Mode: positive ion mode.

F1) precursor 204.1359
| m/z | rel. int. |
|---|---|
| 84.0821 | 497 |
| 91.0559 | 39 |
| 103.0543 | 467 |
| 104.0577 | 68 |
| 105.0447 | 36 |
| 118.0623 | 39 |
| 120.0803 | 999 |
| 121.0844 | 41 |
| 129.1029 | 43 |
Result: Low-mass fragments fit 120.0803 C8H10N+. Often a marker: 120.0803 (phenylalanine immonium); isomers are possible. Eluted at 181 s.

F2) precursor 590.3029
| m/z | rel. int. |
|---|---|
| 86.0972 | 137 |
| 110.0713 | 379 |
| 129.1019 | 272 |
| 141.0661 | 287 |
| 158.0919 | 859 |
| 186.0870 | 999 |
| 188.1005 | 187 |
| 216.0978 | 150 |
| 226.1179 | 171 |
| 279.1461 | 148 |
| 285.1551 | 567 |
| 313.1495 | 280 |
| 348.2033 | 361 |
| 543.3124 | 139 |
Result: Low-mass fragments fit 158.0919 C6H12N3O2+, 141.0661 C6H9N2O2+, 129.1019 C6H13N2O+, 110.0713 C5H8N3+. Often a marker: 110.0713 (histidine immonium); isomers are possible. Eluted at 202 s.

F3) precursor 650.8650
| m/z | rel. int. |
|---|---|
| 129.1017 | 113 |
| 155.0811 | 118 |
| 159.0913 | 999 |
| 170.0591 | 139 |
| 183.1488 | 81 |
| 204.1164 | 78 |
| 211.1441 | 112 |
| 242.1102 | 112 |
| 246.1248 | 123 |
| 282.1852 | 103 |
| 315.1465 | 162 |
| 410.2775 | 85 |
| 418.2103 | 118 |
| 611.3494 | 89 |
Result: Low-mass fragments fit 159.0913 C10H11N2+, 155.0811 C7H11N2O2+, 129.1017 C6H13N2O+. Often a marker: 159.0913 (tryptophan immonium); isomers are possible. Eluted at 229 s.

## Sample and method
Sample origin: Mus musculus
Instrument: impact
Sample: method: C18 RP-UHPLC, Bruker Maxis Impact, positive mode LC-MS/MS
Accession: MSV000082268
